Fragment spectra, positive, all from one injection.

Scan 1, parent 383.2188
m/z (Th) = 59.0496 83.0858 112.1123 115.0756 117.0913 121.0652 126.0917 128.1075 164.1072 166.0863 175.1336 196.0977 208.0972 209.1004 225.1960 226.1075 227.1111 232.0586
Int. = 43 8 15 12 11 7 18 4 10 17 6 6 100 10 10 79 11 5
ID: By mass alone: 164.1072 C10H14NO+, 126.0917 C7H12NO+, 121.0652 C8H9O+, 117.0913 C6H13O2+, 115.0756 C6H11O2+, 112.1123 C7H14N+, 83.0858 C6H11+, 59.0496 C3H7O+. Candidate ion formulas, none certain: C19H31N2O6+ 0.08. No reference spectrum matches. RT 3.5 min.

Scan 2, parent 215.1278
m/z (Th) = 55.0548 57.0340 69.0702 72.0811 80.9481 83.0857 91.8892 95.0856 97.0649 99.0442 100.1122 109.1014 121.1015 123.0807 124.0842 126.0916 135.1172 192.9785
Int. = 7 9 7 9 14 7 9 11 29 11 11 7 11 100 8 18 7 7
annotation = [C4H7+] [C3H5O+] [C5H9+] - - [C6H11+] - [C7H11+] [C6H9O+] [C5H7O2+] - [C8H13+] [C9H13+ (C2H6O4 lost)] [C8H11O+ (C3H8O3 lost)] - - [C10H15+ (CH4O4 lost)] -
ID: Ion C11H19O4+, likely [M+H]+ of C11H18O4; structure open. Confidence 0.75. RT 3.5 min.
Possible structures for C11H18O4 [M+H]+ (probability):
COC1OC2(C)CC3CCCCC31OO2 (12%)
something else (88%)

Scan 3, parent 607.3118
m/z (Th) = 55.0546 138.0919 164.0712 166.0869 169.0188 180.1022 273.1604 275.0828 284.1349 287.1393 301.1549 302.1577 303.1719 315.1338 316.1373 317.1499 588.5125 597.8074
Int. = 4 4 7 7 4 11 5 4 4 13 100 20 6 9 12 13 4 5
annotation = - - [C9H10NO2+] [C9H12NO2+] - [C10H14NO2+] [C16H21N2O2+] [C17H11N2O2+] - [C16H19N2O3+] [C17H21N2O3+] - - [C17H19N2O4+] [C12H20N4O6+•] [C17H21N2O4+] - -
ID: Ion C33H43N4O7+, likely [M+H]+ of C33H42N4O7; structure open. Likely class: Tetrapyrroles and derivatives. Confidence 0.71. RT 3.5 min.

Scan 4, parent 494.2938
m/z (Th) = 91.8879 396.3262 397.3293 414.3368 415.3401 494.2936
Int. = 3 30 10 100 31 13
annotation = - [C27H42NO+ (H2O4S lost)] - [C27H44NO2+ (SO3 lost)] - [C27H44NO5S+ precursor]
ID: Ion C27H44NO5S+, likely [M+H]+ of C27H43NO5S; structure open. Confidence 0.81. RT 3.5 min.

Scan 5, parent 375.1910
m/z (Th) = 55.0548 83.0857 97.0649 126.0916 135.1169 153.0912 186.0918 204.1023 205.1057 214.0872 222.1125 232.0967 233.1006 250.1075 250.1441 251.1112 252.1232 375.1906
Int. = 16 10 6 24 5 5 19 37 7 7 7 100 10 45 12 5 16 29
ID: By mass alone: 135.1169 C10H15+, 126.0916 C7H12NO+, 97.0649 C6H9O+, 83.0857 C6H11+, 55.0548 C4H7+. Candidate ion formulas, none certain: C20H27N2O5+ 0.48. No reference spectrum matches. RT 3.5 min.

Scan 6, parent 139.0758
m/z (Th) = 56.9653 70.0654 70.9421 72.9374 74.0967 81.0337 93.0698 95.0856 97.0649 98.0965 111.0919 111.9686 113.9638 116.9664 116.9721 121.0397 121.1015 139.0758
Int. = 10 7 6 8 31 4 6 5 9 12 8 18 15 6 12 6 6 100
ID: Losses from the precursor: C2H2O to 97.0649, CO2 to 95.0856, CH2O2 to 93.0698. By mass alone: 97.0649 C6H9O+, 95.0856 C7H11+, 93.0698 C7H9+, 81.0337 C5H5O+, 74.0967 C4H12N+, 70.0654 C4H8N+. Formula: undetermined. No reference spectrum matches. RT 3.5 min.

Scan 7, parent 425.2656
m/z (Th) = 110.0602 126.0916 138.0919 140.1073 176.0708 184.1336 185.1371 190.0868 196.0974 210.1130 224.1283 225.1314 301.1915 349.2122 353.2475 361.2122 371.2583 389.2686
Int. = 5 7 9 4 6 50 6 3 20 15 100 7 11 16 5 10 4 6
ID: By mass alone: 138.0919 C8H12NO+, 126.0916 C7H12NO+, 110.0602 C6H8NO+. Formula: undetermined. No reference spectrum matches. RT 3.5 min.

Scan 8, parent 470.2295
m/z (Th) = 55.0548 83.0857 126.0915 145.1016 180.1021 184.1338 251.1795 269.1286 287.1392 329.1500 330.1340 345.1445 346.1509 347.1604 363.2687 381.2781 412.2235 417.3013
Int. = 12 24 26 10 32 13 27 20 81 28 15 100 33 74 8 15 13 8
annotation = [C4H7+] [C6H11+] [C7H12NO+] [C11H13+] [C10H14NO2+] [C10H18NO2+] [C19H23+] [C16H17N2O2+] [C16H19N2O3+] [C18H21N2O4+] [C18H20NO5+] [C18H21N2O5+] - [C18H23N2O5+] - - [C23H30N3O4+ (C2H2O2 lost)] -
ID: Tentative composition C25H32N3O6+. Confidence 0.67. RT 3.6 min.

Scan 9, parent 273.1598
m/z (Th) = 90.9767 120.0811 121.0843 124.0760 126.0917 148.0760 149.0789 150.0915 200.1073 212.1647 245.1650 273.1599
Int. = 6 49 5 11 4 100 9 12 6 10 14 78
annotation = - [C8H10N+] - [C7H10NO+] [C7H12NO+] [C9H10NO+] - [C9H12NO+] [C13H14NO+ (C3H7NO lost)] - [C15H21N2O+ (CO lost)] [C16H21N2O2+ precursor]
ID: Tentative composition C16H21N2O2+. This scan alone may not settle the call. Confidence 0.72. RT 3.6 min.

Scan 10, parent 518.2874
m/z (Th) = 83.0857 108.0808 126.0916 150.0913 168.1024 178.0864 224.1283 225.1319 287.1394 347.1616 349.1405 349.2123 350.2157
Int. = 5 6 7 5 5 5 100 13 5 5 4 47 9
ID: By mass alone: 126.0916 C7H12NO+, 108.0808 C7H10N+, 83.0857 C6H11+. Formula: undetermined. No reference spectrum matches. RT 3.6 min.

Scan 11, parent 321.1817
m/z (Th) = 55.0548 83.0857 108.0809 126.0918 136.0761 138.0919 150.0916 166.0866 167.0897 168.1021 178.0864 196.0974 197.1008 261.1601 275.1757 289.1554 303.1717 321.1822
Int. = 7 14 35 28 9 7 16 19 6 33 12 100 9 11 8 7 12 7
annotation = [C4H7+] [C6H11+] [C7H10N+] [C7H12NO+] [C8H10NO+] [C8H12NO+] [C9H12NO+] [C9H12NO2+] - [C9H14NO2+] [C10H12NO2+] [C10H14NO3+] - [C15H21N2O2+ (C2H4O2 lost)] [C16H23N2O2+ (CH2O2 lost)] [C16H21N2O3+ (CH4O lost)] [C17H23N2O3+ (H2O lost)] [C17H25N2O4+ precursor]
ID: Tentative composition C17H25N2O4+. Confidence 0.81. RT 3.6 min.

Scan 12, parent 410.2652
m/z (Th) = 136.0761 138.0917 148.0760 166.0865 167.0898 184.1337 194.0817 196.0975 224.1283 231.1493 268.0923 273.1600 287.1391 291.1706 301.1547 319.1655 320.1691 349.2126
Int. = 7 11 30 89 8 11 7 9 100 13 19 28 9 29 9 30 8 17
annotation = [C8H10NO+] [C8H12NO+] [C9H10NO+] [C9H12NO2+] - [C10H18NO2+] [C10H12NO3+] [C10H14NO3+] [C12H18NO3+] [C14H19N2O+] [C11H14N3O5+] - - [C16H23N2O3+] - - - [C19H29N2O4+ (C2H7NO lost)]
ID: Tentative composition C21H36N3O5+. Confidence 0.59. RT 3.6 min.

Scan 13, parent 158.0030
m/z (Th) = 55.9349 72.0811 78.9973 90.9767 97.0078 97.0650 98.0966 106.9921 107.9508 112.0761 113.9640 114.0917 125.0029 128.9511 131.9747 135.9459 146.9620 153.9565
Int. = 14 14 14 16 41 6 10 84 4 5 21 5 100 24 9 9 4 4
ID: Formula: undetermined. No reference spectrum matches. RT 3.6 min.

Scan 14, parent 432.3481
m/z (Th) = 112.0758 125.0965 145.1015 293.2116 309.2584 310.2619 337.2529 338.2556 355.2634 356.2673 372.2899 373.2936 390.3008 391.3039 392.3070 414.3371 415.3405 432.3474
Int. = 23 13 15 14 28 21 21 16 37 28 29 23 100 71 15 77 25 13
annotation = [C6H10NO+] [C8H13O+] [C11H13+] [C18H29O3+] - - [C24H33O+ (C3H13NO2 lost)] - [C24H35O2+ (C3H11NO lost)] - [C24H38NO2+ (C3H8O lost)] - [C24H40NO3+ (C3H6 lost)] - - [C27H44NO2+ (H2O lost)] - [C27H46NO3+ precursor]
ID: Tentative composition C27H46NO3+. Confidence 0.50. RT 3.6 min.

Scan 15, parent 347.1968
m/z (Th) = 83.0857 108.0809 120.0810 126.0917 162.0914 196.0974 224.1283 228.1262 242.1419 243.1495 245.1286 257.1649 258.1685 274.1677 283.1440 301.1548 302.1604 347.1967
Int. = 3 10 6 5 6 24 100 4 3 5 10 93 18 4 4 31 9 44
annotation = - [C7H10N+] [C8H10N+] [C7H12NO+] [C10H12NO+] [C10H14NO3+] [C12H18NO3+] - - [C15H19N2O+] [C14H17N2O2+] [C16H21N2O+ (C3H6O3 lost)] - - [C17H19N2O2+ (C2H8O2 lost)] [C17H21N2O3+ (C2H6O lost)] - [C19H27N2O4+ precursor]
ID: Ion C19H27N2O4+, likely [M+H]+ of C19H26N2O4; structure open. This scan alone may not settle the call. Confidence 0.73. RT 3.6 min.

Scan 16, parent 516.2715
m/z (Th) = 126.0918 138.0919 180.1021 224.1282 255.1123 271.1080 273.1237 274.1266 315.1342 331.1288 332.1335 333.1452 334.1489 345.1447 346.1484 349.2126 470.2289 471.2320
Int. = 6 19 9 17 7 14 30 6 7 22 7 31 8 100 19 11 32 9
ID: By mass alone: 138.0919 C8H12NO+, 126.0918 C7H12NO+. Formula: undetermined. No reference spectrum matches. RT 3.6 min.

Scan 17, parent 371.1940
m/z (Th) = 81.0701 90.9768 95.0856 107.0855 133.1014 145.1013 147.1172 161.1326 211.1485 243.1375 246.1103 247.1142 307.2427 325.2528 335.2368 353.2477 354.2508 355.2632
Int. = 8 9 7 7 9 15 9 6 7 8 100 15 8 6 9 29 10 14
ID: By mass alone: 161.1326 C12H17+, 147.1172 C11H15+, 145.1013 C11H13+, 133.1014 C10H13+, 107.0855 C8H11+, 95.0856 C7H11+, 81.0701 C6H9+. Formula: undetermined. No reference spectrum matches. RT 3.6 min.

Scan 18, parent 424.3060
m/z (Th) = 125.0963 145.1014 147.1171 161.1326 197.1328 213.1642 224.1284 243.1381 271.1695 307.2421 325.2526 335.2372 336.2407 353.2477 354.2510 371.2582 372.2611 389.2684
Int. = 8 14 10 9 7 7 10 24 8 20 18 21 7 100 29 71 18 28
annotation = [C8H13O+] [C11H13+] [C11H15+] [C12H17+] [C15H17+] [C16H21+] [C12H18NO3+] - - [C23H31+] [C23H33O+ (CH9NO4 lost)] [C24H31O+ (H11NO4 lost)] - [C24H33O2+ (H9NO3 lost)] - [C24H35O3+ (2 H2O + NH3 lost)] - [C24H37O4+ (H2O + NH3 lost)]
ID: [M+NH4]+ of C24H38O5; probably 7-Ketodeoxycholic acid, CC(CCC(=O)O)C1CCC2C3C(=O)CC4CC(O)CCC4(C)C3CC(O)C12C or a near isomer. Likely class: Steroids and steroid derivatives. Confidence 0.80. RT 3.7 min.
Possible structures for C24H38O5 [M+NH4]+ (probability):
7-Ketodeoxycholic acid, CC(CCC(=O)O)C1CCC2C3C(=O)CC4CC(O)CCC4(C)C3CC(O)C12C (45%)
something else (55%)

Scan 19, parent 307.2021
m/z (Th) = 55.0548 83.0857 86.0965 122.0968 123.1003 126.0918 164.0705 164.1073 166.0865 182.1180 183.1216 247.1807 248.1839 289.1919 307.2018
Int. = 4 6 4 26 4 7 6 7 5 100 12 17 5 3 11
annotation = [C4H7+] [C6H11+] [C5H12N+] [C8H12N+] - [C7H12NO+] [C9H10NO2+] [C10H14NO+] [C9H12NO2+] [C10H16NO2+] - [C15H23N2O+ (C2H4O2 lost)] - - [C17H27N2O3+ precursor]
ID: Tentative composition C17H27N2O3+. Confidence 0.51. RT 3.7 min.

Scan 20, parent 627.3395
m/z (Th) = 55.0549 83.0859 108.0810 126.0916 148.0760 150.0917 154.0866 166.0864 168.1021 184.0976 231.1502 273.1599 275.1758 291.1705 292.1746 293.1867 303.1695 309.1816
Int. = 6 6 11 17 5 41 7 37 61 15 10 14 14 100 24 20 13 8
annotation = [C4H7+] [C6H11+] [C7H10N+] [C7H12NO+] [C9H10NO+] [C9H12NO+] [C8H12NO2+] [C9H12NO2+] [C9H14NO2+] [C9H14NO3+] [C14H19N2O+] [C16H21N2O2+] [C16H23N2O2+] [C16H23N2O3+] - [C16H25N2O3+] - [C16H25N2O4+]
ID: Tentative composition C33H47N4O8+. Likely class: Tetrapyrroles and derivatives. Confidence 0.81. RT 3.7 min.

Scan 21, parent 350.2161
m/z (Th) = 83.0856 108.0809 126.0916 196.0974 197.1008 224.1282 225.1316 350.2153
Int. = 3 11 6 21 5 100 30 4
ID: By mass alone: 126.0916 C7H12NO+, 108.0809 C7H10N+. Formula: undetermined. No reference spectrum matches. RT 3.7 min.

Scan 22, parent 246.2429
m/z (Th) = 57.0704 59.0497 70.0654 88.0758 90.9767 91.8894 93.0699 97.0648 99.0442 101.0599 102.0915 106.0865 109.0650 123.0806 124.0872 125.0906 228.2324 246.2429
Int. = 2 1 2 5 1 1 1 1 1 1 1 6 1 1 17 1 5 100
annotation = [C4H9+] [C3H7O+] - - - - [C7H9+] [C6H9O+] - [C5H9O2+] - - - - - - [C14H30NO+ (H2O lost)] [C14H32NO2+ precursor]
ID: Ion formula C14H32NO2+; adduct and structure open. Likely class: Fatty Acyls. Confidence 1.00. RT 3.7 min.

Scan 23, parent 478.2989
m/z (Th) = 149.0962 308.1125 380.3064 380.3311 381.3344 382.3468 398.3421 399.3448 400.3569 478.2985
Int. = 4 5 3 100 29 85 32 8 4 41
annotation = - - - [C27H42N+ (H2O4S lost)] - [C27H44N+ (O4S lost)] [C27H44NO+ (SO3 lost)] - - [C27H44NO4S+ precursor]
ID: Tentative composition C27H44NO4S+. Likely class: Steroids and steroid derivatives. Confidence 0.63. RT 3.7 min.

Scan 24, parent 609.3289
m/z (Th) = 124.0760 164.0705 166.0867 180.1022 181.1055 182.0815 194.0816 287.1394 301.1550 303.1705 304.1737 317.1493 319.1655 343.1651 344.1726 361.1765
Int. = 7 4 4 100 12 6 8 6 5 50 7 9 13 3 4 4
annotation = [C7H10NO+] [C9H10NO2+] - [C10H14NO2+] - [C9H12NO3+] [C10H12NO3+] [C16H19N2O3+] [C17H21N2O3+] [C17H23N2O3+] - [C17H21N2O4+] [C17H23N2O4+] - - -
ID: Ion C33H45N4O7+, likely [M+H]+ of C33H44N4O7; structure open. Likely class: Tetrapyrroles and derivatives. Confidence 0.84. RT 3.7 min.
Possible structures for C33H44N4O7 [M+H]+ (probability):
CCC1=C(C)C(Cc2[nH]c(Cc3[nH]c(CC4NC(=O)C(C)=C4CCO)c(C)c3CCC(=O)O)c(CCC(=O)O)c2C)NC1=O (30%)
CC=C1C(=O)NC(Cc2[nH]c(Cc3[nH]c(=CC4NC(=O)C(C)C4CC)c(=CO)c3CCC(=O)O)c(CCC(=O)O)c2C)C1C (4%)
CCC1C(=O)NC(Cc2[nH]c(Cc3[nH]c(C=C4NC(=O)C(C)C4CC)c(C)c3CCC(=O)O)c(CCC(=O)O)c2C)C1=CO (4%)
something else (62%)

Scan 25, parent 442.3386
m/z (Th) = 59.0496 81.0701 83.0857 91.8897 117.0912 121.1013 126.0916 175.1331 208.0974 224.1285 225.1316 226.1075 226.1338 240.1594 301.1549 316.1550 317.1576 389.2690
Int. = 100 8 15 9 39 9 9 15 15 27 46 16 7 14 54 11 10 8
annotation = [C3H7O+] [C6H9+] [C6H11+] - [C6H13O2+] [C9H13+] - [C9H19O3+] - [C12H18NO3+] - - - [C13H22NO3+] - - - -
ID: Tentative composition C21H48NO8+. Likely class: Organooxygen compounds. This scan alone may not settle the call. Confidence 0.86. RT 3.7 min.

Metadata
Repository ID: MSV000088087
